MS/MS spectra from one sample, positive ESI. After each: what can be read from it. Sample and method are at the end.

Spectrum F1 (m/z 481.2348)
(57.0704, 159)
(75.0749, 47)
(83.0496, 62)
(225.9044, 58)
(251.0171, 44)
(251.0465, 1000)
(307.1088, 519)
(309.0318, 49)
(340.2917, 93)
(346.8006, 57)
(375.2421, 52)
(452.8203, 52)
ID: Fragments with one fitting formula: 83.0496 C5H7O+, 57.0704 C4H9+. Elutes at 5.3 min.

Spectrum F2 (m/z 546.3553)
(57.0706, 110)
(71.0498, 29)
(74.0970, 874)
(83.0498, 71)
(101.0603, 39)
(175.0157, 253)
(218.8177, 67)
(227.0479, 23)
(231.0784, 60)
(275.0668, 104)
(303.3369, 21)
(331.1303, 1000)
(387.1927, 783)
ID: Fragments with one fitting formula: 83.0498 C5H7O+, 74.0970 C4H12N+. Elutes at 5.3 min.

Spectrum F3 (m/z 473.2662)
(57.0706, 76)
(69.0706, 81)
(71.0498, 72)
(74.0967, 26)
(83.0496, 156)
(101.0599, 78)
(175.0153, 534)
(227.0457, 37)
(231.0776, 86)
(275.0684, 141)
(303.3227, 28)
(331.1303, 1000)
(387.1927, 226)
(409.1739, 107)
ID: Fragments with one fitting formula: 101.0599 C5H9O2+, 83.0496 C5H7O+, 71.0498 C4H7O+. Elutes at 5.3 min.

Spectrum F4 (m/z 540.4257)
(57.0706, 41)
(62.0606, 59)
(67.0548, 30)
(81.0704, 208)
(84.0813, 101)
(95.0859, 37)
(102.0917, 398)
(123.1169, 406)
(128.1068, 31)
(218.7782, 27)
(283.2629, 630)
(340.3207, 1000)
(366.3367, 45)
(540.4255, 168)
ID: C31H58NO6+; most likely C31H57NO6 as [M+H]+. No structure assigned. Elutes at 5.4 min.

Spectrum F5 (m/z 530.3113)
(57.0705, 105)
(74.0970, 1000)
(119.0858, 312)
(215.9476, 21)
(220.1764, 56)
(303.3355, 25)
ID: Formula candidates: C30H44NO7+, score 0.70. If C30H44NO7+: main product ions: 119.0858 C9H11+, 74.0970 C4H12N+, 57.0705 C4H9+. Elutes at 5.4 min.

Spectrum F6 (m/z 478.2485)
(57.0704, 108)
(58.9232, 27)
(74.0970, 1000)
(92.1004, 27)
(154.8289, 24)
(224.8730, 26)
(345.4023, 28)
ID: Fragments with one fitting formula: 74.0970 C4H12N+, 57.0704 C4H9+. Formula candidates: C31H32N3O2+, score 0.22. Elutes at 5.5 min.

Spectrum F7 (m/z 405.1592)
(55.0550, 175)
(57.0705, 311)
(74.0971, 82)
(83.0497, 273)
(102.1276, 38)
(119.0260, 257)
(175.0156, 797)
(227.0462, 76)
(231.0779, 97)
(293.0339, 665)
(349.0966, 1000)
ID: Mass differences fit C4H8 to 349.0966. Fragments with one fitting formula: 83.0497 C5H7O+, 74.0971 C4H12N+, 57.0705 C4H9+. Elutes at 5.5 min.

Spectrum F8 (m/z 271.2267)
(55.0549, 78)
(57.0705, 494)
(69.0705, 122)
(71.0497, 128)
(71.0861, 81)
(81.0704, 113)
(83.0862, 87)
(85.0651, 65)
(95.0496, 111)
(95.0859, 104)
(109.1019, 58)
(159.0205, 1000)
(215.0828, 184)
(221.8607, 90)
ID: The ion is C16H31O3+. This ion alone may not settle the call. Elutes at 5.5 min.

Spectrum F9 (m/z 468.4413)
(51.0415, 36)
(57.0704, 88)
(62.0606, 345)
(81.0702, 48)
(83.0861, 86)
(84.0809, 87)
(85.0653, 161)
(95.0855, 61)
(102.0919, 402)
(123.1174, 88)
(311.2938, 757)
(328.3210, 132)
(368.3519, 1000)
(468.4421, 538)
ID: The ion is C29H58NO3+. Elutes at 5.5 min.

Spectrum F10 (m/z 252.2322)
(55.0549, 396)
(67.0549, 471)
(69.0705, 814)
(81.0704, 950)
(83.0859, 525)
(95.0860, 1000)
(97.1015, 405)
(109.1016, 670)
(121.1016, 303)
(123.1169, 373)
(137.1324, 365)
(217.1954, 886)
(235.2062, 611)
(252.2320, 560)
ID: A weak lead: FA 16:2 amide, C16H29NO, [M+H]+. (p = 0.54). Elutes at 5.6 min.
Fragment ions: 55.0549 = C4H7+; 67.0549 = C5H7+; 69.0705 = C5H9+; 81.0704 = C6H9+; 83.0859 = C6H11+; 95.0860 = C7H11+; 97.1015 = C7H13+; 109.1016 = C8H13+; 121.1016 = C9H13+; 123.1169 = C9H15+; 137.1324 = C10H17+; 217.1954 = C16H25+ loss of H2O + NH3; 235.2062 = C16H27O+ loss of NH3; 252.2320 = precursor

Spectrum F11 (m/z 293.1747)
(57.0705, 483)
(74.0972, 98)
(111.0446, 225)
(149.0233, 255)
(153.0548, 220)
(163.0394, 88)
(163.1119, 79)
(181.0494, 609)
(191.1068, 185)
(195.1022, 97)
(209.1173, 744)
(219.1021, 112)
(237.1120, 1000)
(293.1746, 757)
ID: C17H25O4+; most likely C17H24O4 as [M+H]+. No structure assigned. (p = 0.81). Elutes at 5.6 min.
Fragment ions: 57.0705 = C4H9+; 111.0446 = C6H7O2+; 149.0233 = C8H5O3+; 153.0548 = C8H9O3+; 163.0394 = C9H7O3+; 163.1119 = C11H15O+; 181.0494 = C9H9O4+; 191.1068 = C12H15O2+; 195.1022 = C11H15O3+ loss of C6H10O; 209.1173 = C12H17O3+ loss of C5H8O; 219.1021 = C13H15O3+ loss of C4H10O; 237.1120 = C13H17O4+ loss of C4H8; 293.1746 = precursor

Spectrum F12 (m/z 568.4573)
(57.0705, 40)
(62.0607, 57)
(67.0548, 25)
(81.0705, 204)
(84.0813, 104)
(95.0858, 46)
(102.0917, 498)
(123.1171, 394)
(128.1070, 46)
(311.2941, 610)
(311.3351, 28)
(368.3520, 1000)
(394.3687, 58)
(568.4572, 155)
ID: C33H62NO6+; most likely C33H61NO6 as [M+H]+. No structure assigned. Elutes at 5.6 min.

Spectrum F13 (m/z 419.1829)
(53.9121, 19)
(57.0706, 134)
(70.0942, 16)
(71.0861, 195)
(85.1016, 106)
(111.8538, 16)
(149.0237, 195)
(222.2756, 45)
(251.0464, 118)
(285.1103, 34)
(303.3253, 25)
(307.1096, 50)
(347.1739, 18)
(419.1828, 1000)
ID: Fragments with one fitting formula: 85.1016 C6H13+, 71.0861 C5H11+. Elutes at 5.6 min.

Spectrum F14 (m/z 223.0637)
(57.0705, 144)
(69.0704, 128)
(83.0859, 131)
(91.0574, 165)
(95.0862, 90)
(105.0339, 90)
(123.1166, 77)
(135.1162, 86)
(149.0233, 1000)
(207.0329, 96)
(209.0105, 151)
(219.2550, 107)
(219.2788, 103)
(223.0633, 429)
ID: Fragments with one fitting formula: 95.0862 C7H11+, 83.0859 C6H11+, 69.0704 C5H9+, 57.0705 C4H9+. Elutes at 5.6 min.

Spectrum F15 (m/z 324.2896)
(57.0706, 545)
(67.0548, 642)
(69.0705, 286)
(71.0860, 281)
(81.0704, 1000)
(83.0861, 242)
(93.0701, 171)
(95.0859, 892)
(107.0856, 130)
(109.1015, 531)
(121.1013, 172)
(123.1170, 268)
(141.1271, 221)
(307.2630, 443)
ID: C20H38NO2+; most likely C20H34O2 as [M+NH4]+. No structure assigned. (p = 0.85). Elutes at 5.7 min.
Fragment ions: 57.0706 = C4H9+; 67.0548 = C5H7+; 69.0705 = C5H9+; 71.0860 = C5H11+; 81.0704 = C6H9+; 83.0861 = C6H11+; 93.0701 = C7H9+; 95.0859 = C7H11+; 107.0856 = C8H11+; 109.1015 = C8H13+; 121.1013 = C9H13+; 123.1170 = C9H15+; 141.1271 = C9H17O+; 307.2630 = C20H35O2+ loss of NH3

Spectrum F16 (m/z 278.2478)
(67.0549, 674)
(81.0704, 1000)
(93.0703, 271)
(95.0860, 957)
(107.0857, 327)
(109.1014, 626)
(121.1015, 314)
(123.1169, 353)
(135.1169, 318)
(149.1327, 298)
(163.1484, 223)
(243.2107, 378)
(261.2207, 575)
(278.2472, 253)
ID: Likely the lipid FA 18:3 amide (C18H31NO, [M+H]+). (p = 0.73). Elutes at 5.7 min.
Fragment ions: 67.0549 = C5H7+; 81.0704 = C6H9+; 93.0703 = C7H9+; 95.0860 = C7H11+; 107.0857 = C8H11+; 109.1014 = C8H13+; 121.1015 = C9H13+; 123.1169 = C9H15+; 135.1169 = C10H15+; 149.1327 = C11H17+; 163.1484 = C12H19+; 243.2107 = C18H27+ loss of H2O + NH3; 278.2472 = precursor

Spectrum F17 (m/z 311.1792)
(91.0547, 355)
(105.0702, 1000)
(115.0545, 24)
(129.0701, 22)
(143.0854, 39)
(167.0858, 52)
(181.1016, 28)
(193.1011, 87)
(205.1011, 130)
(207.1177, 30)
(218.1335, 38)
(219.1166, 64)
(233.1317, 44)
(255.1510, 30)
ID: Formula candidates: C24H23+, score 0.76; C16H27N2O2S+, score 0.14. If C24H23+: peaks explained: 219.1166 C17H15+, 205.1011 C16H13+, 193.1011 C15H13+, 167.0858 C13H11+, 105.0702 C8H9+, 91.0547 C7H7+. Elutes at 5.7 min.

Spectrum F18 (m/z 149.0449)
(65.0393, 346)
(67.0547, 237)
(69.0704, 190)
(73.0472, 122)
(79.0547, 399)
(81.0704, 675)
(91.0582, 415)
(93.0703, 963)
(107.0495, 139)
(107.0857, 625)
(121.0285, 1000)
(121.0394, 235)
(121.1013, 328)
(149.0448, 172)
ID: Fragments with one fitting formula: 79.0547 C6H7+. Elutes at 5.7 min.

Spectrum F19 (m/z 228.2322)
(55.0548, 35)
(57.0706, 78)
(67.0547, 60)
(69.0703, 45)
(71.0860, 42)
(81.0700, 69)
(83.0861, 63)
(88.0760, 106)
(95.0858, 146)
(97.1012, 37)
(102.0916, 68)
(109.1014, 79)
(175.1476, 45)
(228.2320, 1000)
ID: Tentatively Tetradecanamide, CCCCCCCCCCCCCC(N)=O or a related isomer (C14H29NO, [M+H]+). (p = 0.70). Elutes at 5.7 min.
Structure candidates for C14H29NO [M+H]+, most likely first: Tetradecanamide, CCCCCCCCCCCCCC(N)=O 70%; not listed 30%
Fragment ions: 55.0548 = C4H7+; 57.0706 = C4H9+; 67.0547 = C5H7+; 69.0703 = C5H9+; 71.0860 = C5H11+; 81.0700 = C6H9+; 83.0861 = C6H11+; 88.0760 = C4H10NO+; 95.0858 = C7H11+; 97.1012 = C7H13+; 102.0916 = C5H12NO+; 109.1014 = C8H13+; 228.2320 = precursor

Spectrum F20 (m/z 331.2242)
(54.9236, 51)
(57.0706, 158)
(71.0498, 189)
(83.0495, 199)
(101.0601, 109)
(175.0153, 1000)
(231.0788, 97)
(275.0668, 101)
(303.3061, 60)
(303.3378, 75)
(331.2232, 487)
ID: The ion is C19H32NaO3+. This ion alone may not settle the call. Elutes at 5.7 min.

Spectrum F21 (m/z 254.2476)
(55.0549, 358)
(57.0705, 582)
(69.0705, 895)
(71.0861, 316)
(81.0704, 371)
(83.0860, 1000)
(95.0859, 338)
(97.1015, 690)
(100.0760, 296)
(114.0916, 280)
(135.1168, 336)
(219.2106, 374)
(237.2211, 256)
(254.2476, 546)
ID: C16H32NO+; most likely C16H31NO as [M+H]+. No structure assigned. Class: Fatty Acyls. (p = 0.75). Elutes at 5.7 min.
Fragment ions: 55.0549 = C4H7+; 57.0705 = C4H9+; 69.0705 = C5H9+; 71.0861 = C5H11+; 81.0704 = C6H9+; 83.0860 = C6H11+; 95.0859 = C7H11+; 97.1015 = C7H13+; 100.0760 = C5H10NO+; 114.0916 = C6H12NO+; 135.1168 = C10H15+; 219.2106 = C16H27+ loss of H2O + NH3; 237.2211 = C16H29O+ loss of NH3; 254.2476 = precursor

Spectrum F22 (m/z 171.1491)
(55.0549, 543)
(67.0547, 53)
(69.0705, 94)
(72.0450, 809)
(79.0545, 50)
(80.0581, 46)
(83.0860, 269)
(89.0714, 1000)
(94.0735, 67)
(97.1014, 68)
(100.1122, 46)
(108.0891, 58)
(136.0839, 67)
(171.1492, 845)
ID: C9H19N2O+; most likely C9H18N2O as [M+H]+. No structure assigned. (p = 0.90). Elutes at 5.7 min.
Structure candidates for C9H18N2O [M+H]+, most likely first: 3-Cyclohexyl-1,1-dimethylurea, CN(C)C(=O)NC1CCCCC1 24%; not listed 76%
Fragment ions: 55.0549 = C4H7+; 67.0547 = C5H7+; 69.0705 = C5H9+; 72.0450 = C3H6NO+ loss of C6H13N; 79.0545 = C6H7+ loss of C3H12N2O; 83.0860 = C6H11+ loss of C3H8N2O; 89.0714 = C3H9N2O+ loss of C6H10; 97.1014 = C7H13+ loss of C2H6N2O; 100.1122 = C6H14N+ loss of C3H5NO; 171.1492 = precursor

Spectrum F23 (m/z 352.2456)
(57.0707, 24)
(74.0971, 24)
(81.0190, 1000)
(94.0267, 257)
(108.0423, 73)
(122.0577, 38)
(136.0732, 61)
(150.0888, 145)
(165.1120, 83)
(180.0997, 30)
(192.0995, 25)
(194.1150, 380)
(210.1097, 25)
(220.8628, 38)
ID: C18H35NNaO4+; most likely C18H35NO4 as [M+Na]+. No structure assigned. (p = 0.78). Elutes at 5.7 min.
Structure candidates for C18H35NO4 [M+Na]+, most likely first: CCCCCCCCC1OOC(CCCCCCCC(N)=O)O1 (in silico) 19%; not listed 81%
Fragment ions: 81.0190 = CH5O4+; 94.0267 = C3H5NNaO+; 108.0423 = C4H7NNaO+; 136.0732 = C6H11NNaO+; 150.0888 = C7H13NNaO+; 165.1120 = C7H17O4+; 194.1150 = C9H17NNaO2+

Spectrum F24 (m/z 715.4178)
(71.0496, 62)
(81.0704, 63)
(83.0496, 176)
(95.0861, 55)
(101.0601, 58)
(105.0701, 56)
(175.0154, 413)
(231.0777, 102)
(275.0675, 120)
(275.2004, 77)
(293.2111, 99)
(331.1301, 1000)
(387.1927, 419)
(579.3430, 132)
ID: Fragments with one fitting formula: 105.0701 C8H9+, 101.0601 C5H9O2+, 95.0861 C7H11+, 83.0496 C5H7O+, 81.0704 C6H9+, 71.0496 C4H7O+. Elutes at 5.8 min.

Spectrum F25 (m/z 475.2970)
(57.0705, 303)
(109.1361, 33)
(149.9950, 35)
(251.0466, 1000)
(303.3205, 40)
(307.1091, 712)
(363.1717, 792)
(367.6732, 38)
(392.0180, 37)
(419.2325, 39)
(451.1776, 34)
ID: Tentatively bis(2,4-ditert-butylphenyl) hydrogen phosphate, CC(C)(C)c1ccc(OP(=O)(O)Oc2ccc(C(C)(C)C)cc2C(C)(C)C)c(C(C)(C)C)c1 (C28H43O4P, [M+H]+). Elutes at 5.8 min.

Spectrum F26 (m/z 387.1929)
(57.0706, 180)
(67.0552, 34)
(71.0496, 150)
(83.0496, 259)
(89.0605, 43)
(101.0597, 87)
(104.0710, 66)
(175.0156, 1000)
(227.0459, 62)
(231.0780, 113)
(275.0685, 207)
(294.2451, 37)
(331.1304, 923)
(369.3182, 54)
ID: Tentative composition C21H27N2O5+. (p = 0.75). Elutes at 5.8 min.
Fragment ions: 57.0706 = C4H9+; 71.0496 = C4H7O+; 83.0496 = C5H7O+; 101.0597 = C5H9O2+; 104.0710 = C4H10NO2+; 227.0459 = C12H7N2O3+; 231.0780 = C12H11N2O3+; 331.1304 = C17H19N2O5+ loss of C4H8

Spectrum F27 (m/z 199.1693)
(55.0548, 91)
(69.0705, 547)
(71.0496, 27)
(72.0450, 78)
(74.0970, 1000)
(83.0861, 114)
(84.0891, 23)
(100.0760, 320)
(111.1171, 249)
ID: The ion is C12H23O2+. Much of the strong signal is not assigned to this ion. Elutes at 5.8 min.

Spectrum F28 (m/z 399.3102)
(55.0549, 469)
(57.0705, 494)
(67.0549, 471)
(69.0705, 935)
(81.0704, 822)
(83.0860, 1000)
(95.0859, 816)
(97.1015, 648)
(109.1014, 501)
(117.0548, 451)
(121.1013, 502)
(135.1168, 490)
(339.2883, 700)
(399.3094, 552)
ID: Tentative composition C23H43O5+. Elutes at 5.8 min.
Fragment ions: 55.0549 = C4H7+; 57.0705 = C4H9+; 67.0549 = C5H7+; 69.0705 = C5H9+; 81.0704 = C6H9+; 83.0860 = C6H11+; 95.0859 = C7H11+; 97.1015 = C7H13+; 109.1014 = C8H13+; 117.0548 = C5H9O3+; 121.1013 = C9H13+; 135.1168 = C10H15+; 399.3094 = precursor

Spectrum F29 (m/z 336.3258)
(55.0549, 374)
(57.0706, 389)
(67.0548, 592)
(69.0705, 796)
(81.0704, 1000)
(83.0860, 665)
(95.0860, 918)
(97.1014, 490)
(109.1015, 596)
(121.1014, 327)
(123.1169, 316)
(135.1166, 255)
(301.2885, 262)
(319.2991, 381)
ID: A weak lead: FA 22:2 amide, C22H41NO, [M+H]+. (p = 0.61). Elutes at 5.8 min.
Fragment ions: 55.0549 = C4H7+; 57.0706 = C4H9+; 67.0548 = C5H7+; 69.0705 = C5H9+; 81.0704 = C6H9+; 83.0860 = C6H11+; 95.0860 = C7H11+; 97.1014 = C7H13+; 109.1015 = C8H13+; 121.1014 = C9H13+; 123.1169 = C9H15+; 135.1166 = C10H15+

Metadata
Sample origin: Escherichia coli
Mass spectrometer: Q Exactive HF
Preparation in this study: Cell extract incubated 2 h with E. coli CutA, precipitated/extracted with ethyl acetate, dried, resuspended in 50% MeOH; LC-MS on Q Exactive HF.
Strain: BW25113
Treatment: incubated with E. coli CutA
Material: cell extract
Extract: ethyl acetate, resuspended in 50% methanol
Genotype: wild type
Title: V28 4 Cell Extracts of Synechococcus delta cutA and E. coli BW25113 WT after incubation with E. coli CutA
